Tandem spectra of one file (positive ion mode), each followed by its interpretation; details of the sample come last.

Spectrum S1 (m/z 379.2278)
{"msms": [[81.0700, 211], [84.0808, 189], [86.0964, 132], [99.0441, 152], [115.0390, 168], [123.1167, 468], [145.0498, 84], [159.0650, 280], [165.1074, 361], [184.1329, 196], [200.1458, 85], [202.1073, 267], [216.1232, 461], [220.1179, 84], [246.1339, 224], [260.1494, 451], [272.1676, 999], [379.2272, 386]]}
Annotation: Small ions: 123.1167 C9H15+, 115.0390 C5H7O3+, 99.0441 C5H7O2+, 86.0964 C5H12N+, 84.0808 C5H10N+, 81.0700 C6H9+. Commonly read as 84.0808 (lysine or pipecolate immonium), though other structures fit. RT 2.6 min.

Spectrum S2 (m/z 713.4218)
{"msms": [[81.0700, 100, "C6H9+"], [84.0808, 317, "C5H10N+"], [99.0440, 61, "C5H7O2+"], [102.0913, 86, "C5H12NO+"], [110.0964, 24], [115.0389, 95, "C5H7O3+"], [123.1167, 308, "C9H15+"], [159.0652, 266, "C7H11O4+"], [166.1590, 96, "C11H20N+"], [202.1073, 75, "C9H16NO4+"], [216.1230, 999, "C10H18NO4+"], [242.1384, 56, "C12H20NO4+"], [285.1804, 86, "C14H25N2O4+"], [298.2007, 360, "C16H28NO4+"], [499.3011, 120, "C25H43N2O8+"], [713.4221, 323, "precursor"]]}
Annotation: Tentative composition C36H61N2O12+. RT 2.5 min.

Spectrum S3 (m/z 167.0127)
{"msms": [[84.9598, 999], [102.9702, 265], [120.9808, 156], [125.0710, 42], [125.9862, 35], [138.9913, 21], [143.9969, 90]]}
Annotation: Reads as inorganic or metal-containing ion. RT 2.3 min.

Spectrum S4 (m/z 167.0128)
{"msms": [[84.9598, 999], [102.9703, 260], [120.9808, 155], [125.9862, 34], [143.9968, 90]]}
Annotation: Reads as inorganic or metal-containing ion. RT 2.7 min.

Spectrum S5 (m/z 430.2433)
{"msms": [[81.0700, 75, "C6H9+"], [84.0808, 62, "C5H10N+ tetrahydropyridinium (piperidine type)"], [99.0440, 60, "C5H7O2+"], [102.0913, 74, "C5H12NO+"], [115.0389, 111, "C5H7O3+"], [123.1167, 241, "C9H15+"], [159.0651, 270, "C7H11O4+"], [176.0916, 40], [216.1230, 999, "C10H18NO4+"], [242.1385, 41, "C12H20NO4+"], [430.2432, 306, "precursor"]]}
Annotation: [M+H]+ of C21H35NO8, probably COC(=O)CCC(=O)OCCN1C(C)(C)CC(OC(=O)CCC(=O)OC)CC1(C)C. Class: Carboxylic acids and derivatives. RT 2.4 min.
Candidates for C21H35NO8 [M+H]+, with the chance of each: COC(=O)CCC(=O)OCCN1C(C)(C)CC(OC(=O)CCC(=O)OC)CC1(C)C: 0.78; not listed: 0.22

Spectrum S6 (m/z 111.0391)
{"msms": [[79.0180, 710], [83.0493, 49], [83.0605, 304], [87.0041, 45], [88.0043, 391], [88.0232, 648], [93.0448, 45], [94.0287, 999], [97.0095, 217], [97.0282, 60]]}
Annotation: Unknown. RT 2.7 min.

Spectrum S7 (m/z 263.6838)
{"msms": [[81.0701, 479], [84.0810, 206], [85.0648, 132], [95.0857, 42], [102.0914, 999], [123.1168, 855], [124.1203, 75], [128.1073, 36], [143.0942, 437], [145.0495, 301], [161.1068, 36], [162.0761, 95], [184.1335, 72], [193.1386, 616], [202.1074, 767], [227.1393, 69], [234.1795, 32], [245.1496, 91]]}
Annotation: No annotation. RT 2.9 min.

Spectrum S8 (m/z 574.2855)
{"msms": [[81.0700, 172, "C6H9+"], [84.0808, 144, "C5H10N+"], [95.0855, 27], [99.0440, 244, "C5H7O2+"], [102.0913, 128, "C5H12NO+"], [115.0389, 134, "C5H7O3+"], [123.1167, 408, "C9H15+"], [145.0495, 45, "C6H9O4+"], [159.0652, 982, "C7H11O4+"], [176.0916, 40], [216.1231, 999, "C10H18NO4+"], [242.1385, 43, "C12H20NO4+"], [298.2002, 25], [320.1333, 42, "C13H22NO8+"], [360.1652, 774, "C16H26NO8+"], [386.1812, 30], [574.2851, 458, "precursor"]]}
Annotation: Tentative composition C27H44NO12+. RT 2.9 min.

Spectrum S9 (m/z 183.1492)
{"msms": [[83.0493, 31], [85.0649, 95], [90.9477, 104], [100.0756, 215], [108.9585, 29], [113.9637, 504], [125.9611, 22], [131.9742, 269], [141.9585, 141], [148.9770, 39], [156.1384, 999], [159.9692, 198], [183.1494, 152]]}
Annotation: The ion is C10H19N2O+. This scan alone may not settle the call. RT 2.7 min.

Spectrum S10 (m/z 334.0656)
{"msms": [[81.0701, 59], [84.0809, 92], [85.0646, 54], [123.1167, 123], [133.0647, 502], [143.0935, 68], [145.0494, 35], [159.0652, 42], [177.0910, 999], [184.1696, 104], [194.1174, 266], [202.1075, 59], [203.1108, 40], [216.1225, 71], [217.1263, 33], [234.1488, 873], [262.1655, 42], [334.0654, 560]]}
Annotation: Small ions: 123.1167 C9H15+, 84.0809 C5H10N+, 81.0701 C6H9+. RT 2.9 min.

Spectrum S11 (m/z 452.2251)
{"msms": [[84.0809, 481, "C5H10N+"], [86.0965, 28], [110.0965, 40, "C7H12N+"], [115.0389, 25], [123.1168, 164, "C9H15+"], [166.1591, 298, "C11H20N+"], [298.2009, 999, "C16H28NO4+"], [320.1829, 22], [452.2263, 253, "precursor"]]}
Annotation: [M+Na]+ of C21H35NO8; best candidate, uncertain: COC(=O)CCC(=O)OCCN1C(C)(C)CC(OC(=O)CCC(=O)OC)CC1(C)C. RT 2.4 min.
Candidates for C21H35NO8 [M+Na]+, with the chance of each: COC(=O)CCC(=O)OCCN1C(C)(C)CC(OC(=O)CCC(=O)OC)CC1(C)C: 0.52; not listed: 0.48

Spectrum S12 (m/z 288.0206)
{"msms": [[92.0494, 44, "C6H6N+"], [93.0527, 46], [108.0444, 377, "C6H6NO+"], [109.0477, 392], [110.0600, 25], [111.0634, 27], [132.0137, 40], [156.0114, 813, "C6H6NO2S+"], [157.0149, 999], [158.0067, 109], [159.0104, 131, "C6H7O3S+"], [288.0200, 385, "precursor"]]}
Annotation: [M+H]+ of C10H10ClN3O3S, probably Cc1onc(NS(=O)(=O)c2ccc(N)cc2)c1Cl. RT 2.2 min.
Candidates for C10H10ClN3O3S [M+H]+, with the chance of each: Cc1onc(NS(=O)(=O)c2ccc(N)cc2)c1Cl: 0.73; not listed: 0.27

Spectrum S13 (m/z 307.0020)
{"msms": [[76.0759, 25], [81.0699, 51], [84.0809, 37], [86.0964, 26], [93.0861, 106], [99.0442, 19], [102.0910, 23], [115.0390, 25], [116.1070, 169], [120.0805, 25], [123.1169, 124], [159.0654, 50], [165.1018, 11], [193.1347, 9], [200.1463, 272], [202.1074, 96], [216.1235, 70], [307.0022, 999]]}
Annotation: The ion is C10H9ClN4NaO2S+. Another ion of the same compound would help confirm this. RT 2.3 min.

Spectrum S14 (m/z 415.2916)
{"msms": [[86.0965, 194, "C5H12N+"], [98.0601, 42, "C5H8NO+"], [120.0807, 22], [126.0547, 22], [157.1337, 71, "C8H17N2O+"], [159.0917, 36], [183.1492, 224, "C10H19N2O+"], [185.1286, 80, "C9H17N2O2+"], [188.0706, 195, "C11H10NO2+"], [205.0971, 188, "C11H13N2O2+"], [211.1441, 207, "C11H19N2O2+"], [231.1709, 41, "C11H23N2O3+"], [302.1495, 999]]}
Annotation: Tentative composition C20H39N4O5+. RT 2.5 min.

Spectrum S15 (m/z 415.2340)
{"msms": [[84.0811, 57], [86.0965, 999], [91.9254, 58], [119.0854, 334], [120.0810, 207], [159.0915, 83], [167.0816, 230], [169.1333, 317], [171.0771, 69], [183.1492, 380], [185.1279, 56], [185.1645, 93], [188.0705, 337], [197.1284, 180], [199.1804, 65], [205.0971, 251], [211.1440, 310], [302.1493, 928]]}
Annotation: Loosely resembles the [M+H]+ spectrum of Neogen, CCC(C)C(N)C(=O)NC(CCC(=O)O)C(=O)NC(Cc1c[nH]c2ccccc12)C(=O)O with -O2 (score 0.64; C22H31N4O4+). Candidate ion formulas, none certain: C22H31N4O4+, score 0.27. Small ions: 167.0816 C8H11N2O2+, 159.0915 C10H11N2+, 120.0810 C8H10N+, 119.0854 C9H11+, 86.0965 C5H12N+, 84.0811 C5H10N+. Commonly read as 120.0810 (phenylalanine immonium), 86.0965 (leucine or isoleucine immonium), though other structures fit. RT 2.5 min.

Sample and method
Organism or sample type: Homo sapiens
MS platform: Q Exactive
Study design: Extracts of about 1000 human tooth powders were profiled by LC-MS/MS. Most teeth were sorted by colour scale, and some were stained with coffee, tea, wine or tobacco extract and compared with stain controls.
Extract: methanol-water (1:1)
Material: tooth powder
Clinical group: no disease reported
Method: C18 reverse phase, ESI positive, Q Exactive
Dataset: phase2 1000 teeth
Tags: Teeth, Stains
